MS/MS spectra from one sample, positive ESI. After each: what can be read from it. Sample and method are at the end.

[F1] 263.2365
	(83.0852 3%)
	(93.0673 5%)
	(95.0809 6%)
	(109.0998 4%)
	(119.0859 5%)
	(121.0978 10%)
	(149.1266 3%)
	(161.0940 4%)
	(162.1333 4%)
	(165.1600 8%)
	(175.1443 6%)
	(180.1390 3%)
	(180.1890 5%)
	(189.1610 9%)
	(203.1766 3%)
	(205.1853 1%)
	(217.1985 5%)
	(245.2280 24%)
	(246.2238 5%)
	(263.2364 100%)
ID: The ion is C18H31O+. Observed at 451 s.

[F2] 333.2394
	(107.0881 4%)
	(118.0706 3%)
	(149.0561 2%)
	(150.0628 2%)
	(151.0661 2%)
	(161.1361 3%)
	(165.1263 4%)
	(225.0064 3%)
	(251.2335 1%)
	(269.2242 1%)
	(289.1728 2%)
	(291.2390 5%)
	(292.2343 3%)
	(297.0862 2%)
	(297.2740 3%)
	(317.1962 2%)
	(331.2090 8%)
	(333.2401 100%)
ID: Tentative composition C19H34NaO3+. Another ion of the same compound would help confirm this. Observed at 444 s.

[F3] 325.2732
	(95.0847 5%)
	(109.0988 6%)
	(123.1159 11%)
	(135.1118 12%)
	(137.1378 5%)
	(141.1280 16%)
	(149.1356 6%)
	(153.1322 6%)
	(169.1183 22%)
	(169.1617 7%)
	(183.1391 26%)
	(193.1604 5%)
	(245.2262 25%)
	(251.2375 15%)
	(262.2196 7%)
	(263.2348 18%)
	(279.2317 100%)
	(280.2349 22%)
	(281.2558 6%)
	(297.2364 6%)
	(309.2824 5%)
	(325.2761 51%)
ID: Mass differences fit C2H6O to 279.2317. Tentative formulas, best first: C20H37O3+ (score 0.92, explains 45%). Top candidate: [M+H]+ of C20H36O3. If C20H37O3+: assigned ions: 279.2317 C18H31O2+, 263.2348 C18H31O+, 251.2375 C17H31O+, 245.2262 C18H29+, 141.1280 C9H17O+, 123.1159 C9H15+, 95.0847 C7H11+. Observed at 454 s.

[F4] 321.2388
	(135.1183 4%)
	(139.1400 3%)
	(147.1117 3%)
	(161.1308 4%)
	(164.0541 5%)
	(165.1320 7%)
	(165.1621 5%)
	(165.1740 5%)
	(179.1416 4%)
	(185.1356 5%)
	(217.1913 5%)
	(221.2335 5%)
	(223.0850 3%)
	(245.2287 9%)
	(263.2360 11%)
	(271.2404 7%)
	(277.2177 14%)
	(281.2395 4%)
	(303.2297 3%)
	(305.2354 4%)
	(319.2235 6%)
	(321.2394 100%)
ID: Tentative composition C18H34NaO3+. A better scan would help confirm this. Observed at 448 s.

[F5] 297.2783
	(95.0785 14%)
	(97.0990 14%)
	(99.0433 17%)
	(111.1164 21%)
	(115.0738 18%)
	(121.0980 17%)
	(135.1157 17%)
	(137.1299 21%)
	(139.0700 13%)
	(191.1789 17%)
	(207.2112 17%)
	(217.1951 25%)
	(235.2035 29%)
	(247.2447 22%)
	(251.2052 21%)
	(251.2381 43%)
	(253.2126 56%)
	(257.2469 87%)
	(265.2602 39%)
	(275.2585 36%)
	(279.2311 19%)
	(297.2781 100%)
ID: The ion is C19H37O2+. Observed at 447 s.

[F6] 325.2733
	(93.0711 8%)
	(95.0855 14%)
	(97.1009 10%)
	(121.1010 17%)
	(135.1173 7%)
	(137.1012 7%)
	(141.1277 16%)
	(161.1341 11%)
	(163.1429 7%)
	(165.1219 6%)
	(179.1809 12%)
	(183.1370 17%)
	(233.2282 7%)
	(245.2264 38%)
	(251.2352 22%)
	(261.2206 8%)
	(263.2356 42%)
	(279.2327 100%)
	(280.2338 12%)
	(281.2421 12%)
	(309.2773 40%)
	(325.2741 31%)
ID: Likely formula C20H36O3 ([M+H]+, ion C20H37O3+). Observed at 455 s.
Assigned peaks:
m/z 325.2741 precursor
m/z 279.2327 C18H31O2+ (C2H6O lost)
m/z 263.2356 C18H31O+ (C2H6O2 lost)
m/z 261.2206 C18H29O+ (C2H8O2 lost)
m/z 251.2352 C17H31O+ (C3H6O2 lost)
m/z 245.2264 C18H29+ (C2H8O3 lost)
m/z 183.1370 C11H19O2+
m/z 141.1277 C9H17O+
m/z 135.1173 C10H15+
m/z 121.1010 C9H13+
m/z 97.1009 C7H13+
m/z 95.0855 C7H11+

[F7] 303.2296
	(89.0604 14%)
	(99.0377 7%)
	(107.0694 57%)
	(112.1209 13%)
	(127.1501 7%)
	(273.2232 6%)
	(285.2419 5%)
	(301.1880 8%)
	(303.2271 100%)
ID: Low-mass fragments fit 89.0604 C4H9O2+. Often a marker: 89.0604 (polyethylene glycol unit); isomers are possible. Tentative formulas, best first: C15H31N2O4+ (score 0.11, explains 41%). Observed at 447 s.

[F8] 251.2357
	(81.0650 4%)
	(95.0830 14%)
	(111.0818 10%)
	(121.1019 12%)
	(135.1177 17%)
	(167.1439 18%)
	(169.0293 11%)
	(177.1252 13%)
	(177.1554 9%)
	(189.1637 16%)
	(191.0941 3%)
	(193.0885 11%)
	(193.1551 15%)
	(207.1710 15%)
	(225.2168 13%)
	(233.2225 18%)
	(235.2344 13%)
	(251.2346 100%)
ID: Tentative composition C17H31O+. Observed at 454 s.

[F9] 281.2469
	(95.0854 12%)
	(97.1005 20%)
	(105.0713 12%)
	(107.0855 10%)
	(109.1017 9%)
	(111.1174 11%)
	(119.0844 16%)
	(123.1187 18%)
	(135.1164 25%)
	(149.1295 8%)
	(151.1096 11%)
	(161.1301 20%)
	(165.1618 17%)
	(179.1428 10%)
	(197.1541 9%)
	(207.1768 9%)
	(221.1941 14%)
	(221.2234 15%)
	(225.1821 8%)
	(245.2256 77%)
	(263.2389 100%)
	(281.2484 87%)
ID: The ion is C18H33O2+. Observed at 445 s.
Assigned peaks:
m/z 281.2484 precursor
m/z 245.2256 C18H29+ (2 H2O lost)
m/z 197.1541 C12H21O2+ (C6H12 lost)
m/z 179.1428 C12H19O+
m/z 165.1618 C12H21+
m/z 135.1164 C10H15+
m/z 119.0844 C9H11+
m/z 111.1174 C8H15+
m/z 109.1017 C8H13+
m/z 107.0855 C8H11+
m/z 97.1005 C7H13+
m/z 95.0854 C7H11+

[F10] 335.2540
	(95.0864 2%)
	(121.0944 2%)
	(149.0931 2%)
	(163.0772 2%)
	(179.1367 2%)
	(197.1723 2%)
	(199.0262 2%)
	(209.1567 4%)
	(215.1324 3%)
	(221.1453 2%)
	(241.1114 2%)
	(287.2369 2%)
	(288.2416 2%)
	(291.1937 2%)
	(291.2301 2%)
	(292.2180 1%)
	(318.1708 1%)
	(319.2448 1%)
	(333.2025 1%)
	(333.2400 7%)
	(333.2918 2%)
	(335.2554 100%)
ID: Tentative composition C19H36NaO3+. Another ion of the same compound would help confirm this. Observed at 452 s.

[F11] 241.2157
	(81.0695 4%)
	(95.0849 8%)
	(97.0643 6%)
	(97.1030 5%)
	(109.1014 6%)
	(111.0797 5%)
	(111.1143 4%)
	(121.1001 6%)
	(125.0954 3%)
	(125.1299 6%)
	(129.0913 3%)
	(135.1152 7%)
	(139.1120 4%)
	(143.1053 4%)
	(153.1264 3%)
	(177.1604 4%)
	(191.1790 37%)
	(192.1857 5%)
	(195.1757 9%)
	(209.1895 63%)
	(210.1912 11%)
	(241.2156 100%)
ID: A weak lead: FA 14:1 methyl ester, C15H28O2, [M+H]+. Observed at 453 s.
Assigned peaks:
m/z 241.2156 precursor
m/z 209.1895 C14H25O+ (CH4O lost)
m/z 191.1790 C14H23+ (CH6O2 lost)
m/z 153.1264 C10H17O+ (C5H12O lost)
m/z 143.1053 C8H15O2+ (C7H14 lost)
m/z 139.1120 C9H15O+
m/z 129.0913 C7H13O2+
m/z 125.0954 C8H13O+
m/z 121.1001 C9H13+
m/z 111.0797 C7H11O+
m/z 109.1014 C8H13+
m/z 97.0643 C6H9O+
m/z 95.0849 C7H11+
m/z 81.0695 C6H9+

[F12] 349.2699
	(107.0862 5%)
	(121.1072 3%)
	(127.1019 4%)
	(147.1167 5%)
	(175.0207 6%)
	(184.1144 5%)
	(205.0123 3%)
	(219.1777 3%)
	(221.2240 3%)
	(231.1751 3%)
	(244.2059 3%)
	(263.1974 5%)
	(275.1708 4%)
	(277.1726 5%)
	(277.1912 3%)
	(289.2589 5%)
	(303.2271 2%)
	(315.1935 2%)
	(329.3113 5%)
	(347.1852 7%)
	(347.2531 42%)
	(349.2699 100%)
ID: Tentative composition C20H38NaO3+. Another ion of the same compound would help confirm this. Observed at 448 s.

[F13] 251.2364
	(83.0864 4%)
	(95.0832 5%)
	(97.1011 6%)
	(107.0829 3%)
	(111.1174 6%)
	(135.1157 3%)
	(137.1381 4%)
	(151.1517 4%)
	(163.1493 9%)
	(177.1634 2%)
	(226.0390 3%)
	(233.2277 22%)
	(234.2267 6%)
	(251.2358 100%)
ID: Tentative composition C17H31O+. A better scan would help confirm this. Observed at 452 s.

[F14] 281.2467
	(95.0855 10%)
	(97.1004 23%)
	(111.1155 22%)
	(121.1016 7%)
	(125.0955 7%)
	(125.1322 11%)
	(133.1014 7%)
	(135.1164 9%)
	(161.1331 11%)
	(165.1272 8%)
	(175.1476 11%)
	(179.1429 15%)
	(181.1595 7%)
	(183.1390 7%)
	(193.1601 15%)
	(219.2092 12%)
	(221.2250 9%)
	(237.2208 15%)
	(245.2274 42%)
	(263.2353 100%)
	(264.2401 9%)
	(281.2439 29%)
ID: Likely formula C18H32O2 ([M+H]+, ion C18H33O2+). Class: Fatty Acyls. Observed at 441 s.
Assigned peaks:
m/z 281.2439 precursor
m/z 263.2353 C18H31O+ (H2O lost)
m/z 245.2274 C18H29+ (2 H2O lost)
m/z 237.2208 C16H29O+ (C2H4O lost)
m/z 221.2250 C16H29+ (C2H4O2 lost)
m/z 219.2092 C16H27+ (C2H6O2 lost)
m/z 181.1595 C12H21O+
m/z 179.1429 C12H19O+
m/z 165.1272 C11H17O+
m/z 135.1164 C10H15+
m/z 133.1014 C10H13+
m/z 125.1322 C9H17+
m/z 125.0955 C8H13O+
m/z 121.1016 C9H13+
m/z 111.1155 C8H15+
m/z 97.1004 C7H13+
m/z 95.0855 C7H11+

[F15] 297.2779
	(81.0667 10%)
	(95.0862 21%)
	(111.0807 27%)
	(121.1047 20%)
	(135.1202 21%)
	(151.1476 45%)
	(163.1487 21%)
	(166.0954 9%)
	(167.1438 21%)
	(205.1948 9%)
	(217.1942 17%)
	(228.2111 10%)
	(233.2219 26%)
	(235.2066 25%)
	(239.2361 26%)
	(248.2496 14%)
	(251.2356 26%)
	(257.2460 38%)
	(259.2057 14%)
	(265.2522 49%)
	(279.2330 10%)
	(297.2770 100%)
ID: Tentative composition C19H37O2+. Observed at 448 s.
Assigned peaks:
m/z 297.2770 precursor
m/z 265.2522 C18H33O+ (CH4O lost)
m/z 257.2460 C16H33O2+ (C3H4 lost)
m/z 251.2356 C17H31O+ (C2H6O lost)
m/z 239.2361 C16H31O+ (C3H6O lost)
m/z 235.2066 C16H27O+ (C3H10O lost)
m/z 217.1942 C16H25+ (C3H12O2 lost)
m/z 167.1438 C11H19O+
m/z 163.1487 C12H19+
m/z 151.1476 C11H19+
m/z 111.0807 C7H11O+
m/z 95.0862 C7H11+

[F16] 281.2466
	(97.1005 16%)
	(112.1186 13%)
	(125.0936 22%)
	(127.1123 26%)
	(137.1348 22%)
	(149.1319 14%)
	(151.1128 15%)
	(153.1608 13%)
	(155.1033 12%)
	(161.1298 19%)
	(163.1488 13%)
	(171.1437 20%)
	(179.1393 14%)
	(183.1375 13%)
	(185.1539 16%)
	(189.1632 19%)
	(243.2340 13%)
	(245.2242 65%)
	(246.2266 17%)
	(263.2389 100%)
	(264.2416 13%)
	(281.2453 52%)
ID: The ion is C18H33O2+. Observed at 447 s.

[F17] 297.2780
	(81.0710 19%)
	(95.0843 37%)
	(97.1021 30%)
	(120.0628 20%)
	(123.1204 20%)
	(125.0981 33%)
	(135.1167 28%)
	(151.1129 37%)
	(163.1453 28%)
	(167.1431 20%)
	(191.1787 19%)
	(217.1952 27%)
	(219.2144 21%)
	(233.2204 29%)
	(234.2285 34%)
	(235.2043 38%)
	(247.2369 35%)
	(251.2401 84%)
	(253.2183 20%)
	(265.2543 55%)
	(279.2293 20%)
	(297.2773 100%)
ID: The ion is C19H37O2+. Some main peaks are unassigned, so the spectrum may be mixed. Observed at 443 s.

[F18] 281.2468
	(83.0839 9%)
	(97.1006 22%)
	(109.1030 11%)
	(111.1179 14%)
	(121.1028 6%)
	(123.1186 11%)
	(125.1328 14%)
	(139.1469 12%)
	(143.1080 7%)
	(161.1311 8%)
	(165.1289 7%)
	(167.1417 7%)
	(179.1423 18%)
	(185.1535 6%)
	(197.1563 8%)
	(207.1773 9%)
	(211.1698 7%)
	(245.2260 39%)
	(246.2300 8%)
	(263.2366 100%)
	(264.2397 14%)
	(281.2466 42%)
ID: Likely formula C18H32O2 ([M+H]+, ion C18H33O2+). Class: Fatty Acyls. Observed at 442 s.
Assigned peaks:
m/z 281.2466 precursor
m/z 263.2366 C18H31O+ (H2O lost)
m/z 245.2260 C18H29+ (2 H2O lost)
m/z 211.1698 C13H23O2+ (C5H10 lost)
m/z 185.1535 C11H21O2+ (C7H12 lost)
m/z 179.1423 C12H19O+
m/z 167.1417 C11H19O+
m/z 139.1469 C10H19+
m/z 125.1328 C9H17+
m/z 97.1006 C7H13+

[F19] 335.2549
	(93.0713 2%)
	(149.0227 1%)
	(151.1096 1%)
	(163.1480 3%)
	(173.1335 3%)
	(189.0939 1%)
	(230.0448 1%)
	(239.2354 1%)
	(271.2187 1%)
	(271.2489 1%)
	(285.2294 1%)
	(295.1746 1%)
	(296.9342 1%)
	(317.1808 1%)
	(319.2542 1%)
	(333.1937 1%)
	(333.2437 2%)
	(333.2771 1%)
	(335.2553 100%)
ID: Tentative composition C21H35O3+. A better scan would help confirm this. Observed at 451 s.

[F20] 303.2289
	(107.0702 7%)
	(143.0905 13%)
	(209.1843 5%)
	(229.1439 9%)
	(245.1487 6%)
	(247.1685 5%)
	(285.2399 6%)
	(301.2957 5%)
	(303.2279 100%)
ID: Tentative composition C20H31O2+. A better scan would help confirm this. Observed at 451 s.

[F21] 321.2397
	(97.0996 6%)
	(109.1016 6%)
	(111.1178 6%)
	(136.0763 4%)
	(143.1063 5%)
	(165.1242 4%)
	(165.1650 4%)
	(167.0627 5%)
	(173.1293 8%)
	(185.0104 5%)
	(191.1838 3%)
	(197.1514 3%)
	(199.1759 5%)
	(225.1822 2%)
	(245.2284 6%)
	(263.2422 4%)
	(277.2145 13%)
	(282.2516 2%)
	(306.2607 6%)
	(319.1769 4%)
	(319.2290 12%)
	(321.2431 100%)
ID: Tentative composition C20H33O3+. A better scan would help confirm this. Observed at 444 s.

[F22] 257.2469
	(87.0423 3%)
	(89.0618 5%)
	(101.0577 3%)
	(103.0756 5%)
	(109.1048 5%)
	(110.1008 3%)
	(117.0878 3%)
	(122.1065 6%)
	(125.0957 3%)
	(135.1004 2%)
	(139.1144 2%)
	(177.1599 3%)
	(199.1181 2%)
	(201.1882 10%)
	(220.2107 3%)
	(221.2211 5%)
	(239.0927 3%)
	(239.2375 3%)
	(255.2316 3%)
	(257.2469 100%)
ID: Likely formula C16H32O2 ([M+H]+, ion C16H33O2+). Observed at 455 s.

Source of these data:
Source: Homo sapiens
Mass spectrometer: maXis
Preparation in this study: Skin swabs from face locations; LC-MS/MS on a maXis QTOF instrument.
Material: facial skin swab
Time: day 1, 8 hours after first use
Treatment: Colgate facial cleanser
Dataset: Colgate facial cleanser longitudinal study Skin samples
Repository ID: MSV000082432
